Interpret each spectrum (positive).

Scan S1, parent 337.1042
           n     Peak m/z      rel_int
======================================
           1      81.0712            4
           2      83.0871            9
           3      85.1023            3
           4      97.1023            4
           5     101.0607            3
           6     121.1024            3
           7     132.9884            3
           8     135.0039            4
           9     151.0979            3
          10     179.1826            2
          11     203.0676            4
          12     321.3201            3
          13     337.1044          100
Ion formula probably C18H18NaO5+. A better scan would help confirm this. Observed at 7.4 min.

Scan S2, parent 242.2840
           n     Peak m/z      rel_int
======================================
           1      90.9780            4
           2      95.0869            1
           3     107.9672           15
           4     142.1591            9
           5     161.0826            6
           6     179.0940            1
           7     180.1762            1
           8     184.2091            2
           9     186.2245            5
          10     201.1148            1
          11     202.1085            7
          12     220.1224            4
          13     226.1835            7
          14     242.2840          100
Composition C16H36N+; not identified further. Observed at 7.5 min.

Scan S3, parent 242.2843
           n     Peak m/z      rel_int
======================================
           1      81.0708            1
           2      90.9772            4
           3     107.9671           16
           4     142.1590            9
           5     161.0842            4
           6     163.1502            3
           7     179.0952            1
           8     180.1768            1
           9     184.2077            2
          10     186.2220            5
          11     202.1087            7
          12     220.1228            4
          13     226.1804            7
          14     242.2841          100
Composition C16H36N+; not identified further. Observed at 7.4 min.

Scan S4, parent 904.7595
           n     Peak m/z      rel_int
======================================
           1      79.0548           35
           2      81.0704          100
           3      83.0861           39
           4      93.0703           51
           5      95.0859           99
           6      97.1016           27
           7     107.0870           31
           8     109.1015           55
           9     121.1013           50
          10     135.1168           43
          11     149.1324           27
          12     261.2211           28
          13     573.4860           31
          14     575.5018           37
Low-mass fragments fit 135.1168 C10H15+, 121.1013 C9H13+, 109.1015 C8H13+, 97.1016 C7H13+, 95.0859 C7H11+, 93.0703 C7H9+, 83.0861 C6H11+, 81.0704 C6H9+, 79.0548 C6H7+. Observed at 7.4 min.

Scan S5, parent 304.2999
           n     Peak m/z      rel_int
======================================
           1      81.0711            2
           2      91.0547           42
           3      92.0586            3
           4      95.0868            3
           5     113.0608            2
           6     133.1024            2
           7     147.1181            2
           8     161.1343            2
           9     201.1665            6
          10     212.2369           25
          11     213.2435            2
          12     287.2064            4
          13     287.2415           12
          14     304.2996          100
Composition C21H38N+; not identified further. A better scan would help confirm this. Observed at 7.5 min.

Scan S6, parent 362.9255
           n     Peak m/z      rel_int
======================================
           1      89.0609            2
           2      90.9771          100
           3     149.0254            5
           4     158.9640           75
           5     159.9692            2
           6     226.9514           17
Probably not a sample metabolite as such: salt cluster ion, C5H5O10Na6+. (p = 0.94). Observed at 7.5 min.

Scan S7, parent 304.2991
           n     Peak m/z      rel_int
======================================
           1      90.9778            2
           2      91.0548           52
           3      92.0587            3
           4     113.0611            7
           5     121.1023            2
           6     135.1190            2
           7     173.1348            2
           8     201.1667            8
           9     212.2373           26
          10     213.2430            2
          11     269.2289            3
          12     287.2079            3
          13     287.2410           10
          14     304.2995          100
[M]+ of C21H38N; probably Benzododecinium, CCCCCCCCCCCC[N+](C)(C)Cc1ccccc1 or a near isomer. Likely class: Benzene and substituted derivatives. A better scan would help confirm this. (p = 0.88). Observed at 7.4 min.
Peak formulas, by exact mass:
- 91.0548: C7H7+
- 212.2373: C14H30N+ loss of C7H8
- 304.2995: C21H38N+ precursor
Possible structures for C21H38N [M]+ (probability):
- Benzododecinium, CCCCCCCCCCCC[N+](C)(C)Cc1ccccc1 (0.88)
- something else (0.12)

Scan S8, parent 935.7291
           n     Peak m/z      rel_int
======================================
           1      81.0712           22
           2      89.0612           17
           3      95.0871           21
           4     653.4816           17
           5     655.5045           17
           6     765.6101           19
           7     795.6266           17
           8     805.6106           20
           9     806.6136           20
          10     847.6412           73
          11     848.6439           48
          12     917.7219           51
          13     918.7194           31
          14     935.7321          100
Neutral losses: H2O to 917.7219. Observed at 7.3 min.

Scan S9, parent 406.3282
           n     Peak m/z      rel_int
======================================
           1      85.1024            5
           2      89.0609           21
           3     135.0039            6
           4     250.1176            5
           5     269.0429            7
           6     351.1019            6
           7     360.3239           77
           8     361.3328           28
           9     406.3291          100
Tentatively 4-hydroxy-1-octadecylpyrrolidine-2-carboxylic acid, CCCCCCCCCCCCCCCCCCN1CC(O)CC1C(=O)O or a related isomer (C23H45NO3, [M+Na]+). (p = 0.59). Observed at 7.5 min.
Peak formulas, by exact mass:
- 85.1024: C6H13+
- 360.3239: C22H43NNaO+ loss of CH2O2
- 406.3291: C23H45NNaO3+ precursor

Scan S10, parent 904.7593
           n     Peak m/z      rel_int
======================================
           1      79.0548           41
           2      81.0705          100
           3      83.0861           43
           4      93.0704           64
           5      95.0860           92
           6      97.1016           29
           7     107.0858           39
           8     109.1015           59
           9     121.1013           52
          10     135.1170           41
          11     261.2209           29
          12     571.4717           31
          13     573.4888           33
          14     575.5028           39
Low-mass fragments fit 135.1170 C10H15+, 121.1013 C9H13+, 109.1015 C8H13+, 107.0858 C8H11+, 97.1016 C7H13+, 95.0860 C7H11+, 93.0704 C7H9+, 83.0861 C6H11+, 81.0705 C6H9+, 79.0548 C6H7+. Observed at 7.5 min.

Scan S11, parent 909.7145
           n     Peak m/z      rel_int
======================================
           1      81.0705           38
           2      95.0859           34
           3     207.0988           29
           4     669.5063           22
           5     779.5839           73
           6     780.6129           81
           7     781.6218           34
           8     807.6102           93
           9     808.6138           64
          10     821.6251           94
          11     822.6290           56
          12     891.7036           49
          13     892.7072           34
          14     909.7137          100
Low-mass fragments fit 95.0859 C7H11+, 81.0705 C6H9+. Observed at 7.4 min.

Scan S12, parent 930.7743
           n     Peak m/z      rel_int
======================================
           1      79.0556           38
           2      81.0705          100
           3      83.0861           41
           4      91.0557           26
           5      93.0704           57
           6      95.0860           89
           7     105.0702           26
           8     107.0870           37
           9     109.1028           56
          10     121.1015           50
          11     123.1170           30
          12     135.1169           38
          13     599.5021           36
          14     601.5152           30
Likely formula C57H100O8 ([M+NH4]+, ion C57H104NO8+). Observed at 7.4 min.

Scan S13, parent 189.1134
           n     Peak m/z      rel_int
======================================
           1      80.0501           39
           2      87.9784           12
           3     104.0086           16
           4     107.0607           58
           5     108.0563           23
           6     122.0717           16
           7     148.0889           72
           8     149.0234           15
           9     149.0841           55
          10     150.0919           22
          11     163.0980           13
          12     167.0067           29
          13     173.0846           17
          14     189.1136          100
Ion formula probably C10H13N4+. Observed at 7.4 min.

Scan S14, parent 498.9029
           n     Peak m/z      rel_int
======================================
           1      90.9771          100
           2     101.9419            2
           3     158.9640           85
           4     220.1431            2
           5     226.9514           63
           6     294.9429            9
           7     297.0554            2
Probably not a sample metabolite as such: salt cluster ion, C7H3O10F6Na6+. (p = 0.96). Observed at 7.5 min.

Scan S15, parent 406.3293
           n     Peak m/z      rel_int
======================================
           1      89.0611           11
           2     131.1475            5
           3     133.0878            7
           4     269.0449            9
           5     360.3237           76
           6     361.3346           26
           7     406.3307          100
Ion formula probably C23H45NNaO3+. Observed at 7.4 min.

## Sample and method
Source given for the study: environmental samples
MS platform: Q-Exactive
Preparation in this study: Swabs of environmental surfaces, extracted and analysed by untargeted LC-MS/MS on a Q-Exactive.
Setting: human habitat
Material: environmental swab
Title: MS Human Habitat Group 2
Tags: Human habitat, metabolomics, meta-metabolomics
